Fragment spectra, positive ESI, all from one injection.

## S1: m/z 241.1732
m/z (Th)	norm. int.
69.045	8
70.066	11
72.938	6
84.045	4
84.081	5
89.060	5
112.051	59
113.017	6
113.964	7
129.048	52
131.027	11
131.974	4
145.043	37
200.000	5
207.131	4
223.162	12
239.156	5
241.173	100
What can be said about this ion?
Losses from the precursor: H2O to 223.162. Small ions: 84.081 C5H10N+, 70.066 C4H8N+, 69.045 C3H5N2+. No confident formula. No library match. Retention time: 19 s.

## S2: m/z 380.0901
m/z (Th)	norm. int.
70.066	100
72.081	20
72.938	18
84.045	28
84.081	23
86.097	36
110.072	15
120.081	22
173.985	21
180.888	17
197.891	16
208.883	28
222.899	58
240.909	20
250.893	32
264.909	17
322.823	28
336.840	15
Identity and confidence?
Small ions: 86.097 C5H12N+, 84.045 C4H6NO+, 70.066 C4H8N+. No confident formula. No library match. Retention time: 14 s.

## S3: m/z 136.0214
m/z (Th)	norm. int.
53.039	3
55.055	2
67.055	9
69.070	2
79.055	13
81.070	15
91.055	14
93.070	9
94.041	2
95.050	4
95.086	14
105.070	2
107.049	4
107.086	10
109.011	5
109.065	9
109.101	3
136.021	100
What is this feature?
Losses from the precursor: HCN to 109.011. Tentative composition C7H6NS+. Retention time: 3 s.

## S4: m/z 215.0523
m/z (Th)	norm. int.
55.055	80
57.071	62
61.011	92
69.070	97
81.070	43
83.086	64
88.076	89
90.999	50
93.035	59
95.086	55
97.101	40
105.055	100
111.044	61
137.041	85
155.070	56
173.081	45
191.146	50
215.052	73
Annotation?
Small ions: 105.055 C4H9O3+, 57.071 C4H9+, 55.055 C4H7+. No confident formula. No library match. Retention time: 6 s.

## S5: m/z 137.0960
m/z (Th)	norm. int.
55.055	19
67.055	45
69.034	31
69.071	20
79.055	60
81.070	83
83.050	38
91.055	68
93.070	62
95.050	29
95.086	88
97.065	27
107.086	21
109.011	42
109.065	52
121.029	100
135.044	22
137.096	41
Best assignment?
Losses from the precursor: C2H4 to 109.065, C2H2O to 95.086, C2H6O to 91.055, C5H8 to 69.034. Fragments: 95.086 C7H11+, 93.070 C7H9+, 91.055 C7H7+, 81.070 C6H9+. The ion is C9H13O+. May be an in-source fragment. (p = 1.00). Retention time: 10 s.

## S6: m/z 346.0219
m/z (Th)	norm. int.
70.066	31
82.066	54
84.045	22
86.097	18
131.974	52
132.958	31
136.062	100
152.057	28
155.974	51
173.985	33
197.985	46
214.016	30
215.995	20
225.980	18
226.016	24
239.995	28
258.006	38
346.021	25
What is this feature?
Reads as iron adduct ion (FeC11H16NO8+). (p = 0.79). Retention time: 21 s.

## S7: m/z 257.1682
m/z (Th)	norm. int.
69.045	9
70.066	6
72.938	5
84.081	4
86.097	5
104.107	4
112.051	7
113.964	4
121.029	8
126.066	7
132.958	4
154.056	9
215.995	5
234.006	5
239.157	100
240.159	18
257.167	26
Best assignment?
Losses from the precursor: H2O to 239.157. Candidate ion formulas, none certain: C13H25N2OS+ (score 0.71, explains 45%). Top candidate: [M+H]+ of C13H24N2OS. Assuming C13H25N2OS+: fragment formulas: 239.157 C13H23N2S+, 104.107 C5H14NO+, 86.097 C5H12N+, 84.081 C5H10N+, 70.066 C4H8N+, 69.045 C3H5N2+. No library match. Retention time: 18 s.

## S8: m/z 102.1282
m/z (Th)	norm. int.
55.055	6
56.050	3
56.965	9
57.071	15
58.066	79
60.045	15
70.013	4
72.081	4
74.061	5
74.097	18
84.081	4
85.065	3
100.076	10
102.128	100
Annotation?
Losses from the precursor: C2H4 to 74.097, C2H7N to 57.071. Main product ions: 74.097 C4H12N+, 58.066 C3H8N+, 57.071 C4H9+. Tentatively Triethylamine, CCN(CC)CC (C6H15N, [M+H]+). Class: Organonitrogen compounds. (p = 0.54). Retention time: 18 s.
Structure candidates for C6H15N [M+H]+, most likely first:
Triethylamine, CCN(CC)CC 54%
something else 46%

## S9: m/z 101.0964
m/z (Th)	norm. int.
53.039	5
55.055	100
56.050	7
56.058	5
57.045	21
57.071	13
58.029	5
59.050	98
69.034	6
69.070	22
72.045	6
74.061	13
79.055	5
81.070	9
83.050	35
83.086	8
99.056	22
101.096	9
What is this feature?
Losses from the precursor: CH4O to 69.070, C3H6 to 59.050, C2H6O to 55.055. Main product ions: 83.086 C6H11+, 69.070 C5H9+, 59.050 C3H7O+, 57.071 C4H9+, 55.055 C4H7+, 53.039 C4H5+. Tentative composition C6H13O+. (p = 0.86). Retention time: 8 s.
Structure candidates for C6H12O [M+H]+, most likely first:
Methyl isobutyl ketone, CC(=O)CC(C)C 47%
2-Methylpentanal, CCCC(C)C=O 5%
something else 48%

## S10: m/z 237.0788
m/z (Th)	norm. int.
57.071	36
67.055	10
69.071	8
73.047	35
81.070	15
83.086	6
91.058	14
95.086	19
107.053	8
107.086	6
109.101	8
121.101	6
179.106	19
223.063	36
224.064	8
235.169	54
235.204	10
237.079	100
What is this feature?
Small ions: 95.086 C7H11+, 81.070 C6H9+, 57.071 C4H9+. No confident formula. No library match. Retention time: 5 s.

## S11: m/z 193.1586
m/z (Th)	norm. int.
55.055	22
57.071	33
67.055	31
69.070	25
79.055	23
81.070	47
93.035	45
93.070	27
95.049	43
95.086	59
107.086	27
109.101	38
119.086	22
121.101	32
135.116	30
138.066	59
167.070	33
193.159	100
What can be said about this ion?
Main product ions: 121.101 C9H13+, 109.101 C8H13+, 95.086 C7H11+, 95.049 C6H7O+, 81.070 C6H9+, 57.071 C4H9+. The ion is C13H21O+. May be an in-source fragment. (p = 1.00). Retention time: 5 s.

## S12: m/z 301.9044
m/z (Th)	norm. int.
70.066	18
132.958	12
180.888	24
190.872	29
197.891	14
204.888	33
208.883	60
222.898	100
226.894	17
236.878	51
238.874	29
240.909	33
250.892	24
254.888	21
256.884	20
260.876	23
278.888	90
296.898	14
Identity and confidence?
Losses from the precursor: CH3NO to 256.884. Small ions: 70.066 C4H8N+. No confident formula. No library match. Retention time: 16 s.

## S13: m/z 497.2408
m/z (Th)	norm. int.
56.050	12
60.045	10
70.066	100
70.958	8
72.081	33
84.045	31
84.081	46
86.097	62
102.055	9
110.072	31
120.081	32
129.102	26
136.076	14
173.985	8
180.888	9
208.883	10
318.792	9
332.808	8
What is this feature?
Small ions: 86.097 C5H12N+, 84.081 C5H10N+, 70.066 C4H8N+. No confident formula. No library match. Retention time: 15 s.

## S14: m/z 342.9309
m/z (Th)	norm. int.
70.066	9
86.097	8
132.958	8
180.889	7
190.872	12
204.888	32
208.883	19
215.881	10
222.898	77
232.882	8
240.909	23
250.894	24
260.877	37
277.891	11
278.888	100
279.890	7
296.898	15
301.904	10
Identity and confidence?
Likely inorganic or metal-containing ion. (p = 0.80). Retention time: 16 s.

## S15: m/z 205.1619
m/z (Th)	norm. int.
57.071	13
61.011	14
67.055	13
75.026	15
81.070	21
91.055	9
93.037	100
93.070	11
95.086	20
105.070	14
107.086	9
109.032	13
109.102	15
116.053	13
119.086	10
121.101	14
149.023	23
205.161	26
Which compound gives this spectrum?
Fragments: 93.037 C3H9OS+, 81.070 C6H9+. Tentative composition C11H25OS+. (p = 0.57). Retention time: 9 s.

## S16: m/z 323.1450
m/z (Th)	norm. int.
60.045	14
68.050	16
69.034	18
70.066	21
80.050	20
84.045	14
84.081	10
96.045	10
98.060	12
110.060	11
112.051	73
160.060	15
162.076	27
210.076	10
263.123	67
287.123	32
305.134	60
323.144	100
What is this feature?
Fragment formulas: 305.134 C12H21N2O7+, 263.123 C10H19N2O6+. Tentative composition C12H23N2O8+. (p = 0.86). Retention time: 19 s.

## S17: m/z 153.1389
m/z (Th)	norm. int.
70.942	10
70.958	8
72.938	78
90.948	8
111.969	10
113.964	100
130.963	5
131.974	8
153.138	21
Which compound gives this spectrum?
Tentative composition C9H17N2+. Another ion of the same compound would help confirm this. Much of the strong signal is not assigned to this ion. Retention time: 15 s.

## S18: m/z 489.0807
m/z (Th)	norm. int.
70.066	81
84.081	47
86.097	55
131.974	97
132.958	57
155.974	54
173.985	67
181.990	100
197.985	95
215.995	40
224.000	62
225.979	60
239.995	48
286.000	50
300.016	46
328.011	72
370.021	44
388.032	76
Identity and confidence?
Small ions: 86.097 C5H12N+, 84.081 C5H10N+, 70.066 C4H8N+. No confident formula. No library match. Retention time: 18 s.

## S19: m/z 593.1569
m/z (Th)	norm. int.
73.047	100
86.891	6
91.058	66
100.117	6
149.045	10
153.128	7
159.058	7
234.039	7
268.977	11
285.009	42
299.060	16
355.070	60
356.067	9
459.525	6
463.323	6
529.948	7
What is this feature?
Likely siloxane background ion. (p = 0.95). Retention time: 7 s.

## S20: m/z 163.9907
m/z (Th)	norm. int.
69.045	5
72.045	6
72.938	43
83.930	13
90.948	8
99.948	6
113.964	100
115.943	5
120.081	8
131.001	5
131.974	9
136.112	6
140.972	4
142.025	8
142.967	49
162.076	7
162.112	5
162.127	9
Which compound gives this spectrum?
No confident formula. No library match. Retention time: 16 s.

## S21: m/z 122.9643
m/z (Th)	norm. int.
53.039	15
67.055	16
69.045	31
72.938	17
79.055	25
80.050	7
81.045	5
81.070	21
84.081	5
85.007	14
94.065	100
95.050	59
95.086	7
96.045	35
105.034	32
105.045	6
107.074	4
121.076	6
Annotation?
No confident formula. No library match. Retention time: 16 s.

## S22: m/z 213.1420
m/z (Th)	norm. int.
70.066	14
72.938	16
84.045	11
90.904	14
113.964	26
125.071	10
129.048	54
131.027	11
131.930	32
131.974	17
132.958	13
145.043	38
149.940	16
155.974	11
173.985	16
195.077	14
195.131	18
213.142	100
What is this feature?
Losses from the precursor: H2O to 195.131. Small ions: 70.066 C4H8N+. No confident formula. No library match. Retention time: 19 s.

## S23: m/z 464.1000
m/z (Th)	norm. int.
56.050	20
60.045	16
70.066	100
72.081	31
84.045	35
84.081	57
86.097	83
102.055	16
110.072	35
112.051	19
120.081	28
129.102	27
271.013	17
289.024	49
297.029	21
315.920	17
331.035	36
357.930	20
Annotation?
Small ions: 86.097 C5H12N+, 84.081 C5H10N+, 70.066 C4H8N+. Candidate ion formulas, none certain: C24H19ClN3O5+ (score 0.08, explains 88%). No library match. Retention time: 20 s.

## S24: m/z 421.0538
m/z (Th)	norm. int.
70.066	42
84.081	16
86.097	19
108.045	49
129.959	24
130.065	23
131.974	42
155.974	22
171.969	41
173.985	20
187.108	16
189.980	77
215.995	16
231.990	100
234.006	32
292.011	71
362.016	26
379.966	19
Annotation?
Reads as iron adduct ion (FeC13H21N2O10+). (p = 0.54). Retention time: 21 s.

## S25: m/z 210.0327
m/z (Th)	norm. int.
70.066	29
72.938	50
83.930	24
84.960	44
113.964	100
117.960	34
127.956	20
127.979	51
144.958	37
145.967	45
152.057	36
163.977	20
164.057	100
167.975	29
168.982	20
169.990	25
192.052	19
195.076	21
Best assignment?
No confident formula. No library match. Retention time: 19 s.

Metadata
Mass spectrometer: Q Exactive
Sample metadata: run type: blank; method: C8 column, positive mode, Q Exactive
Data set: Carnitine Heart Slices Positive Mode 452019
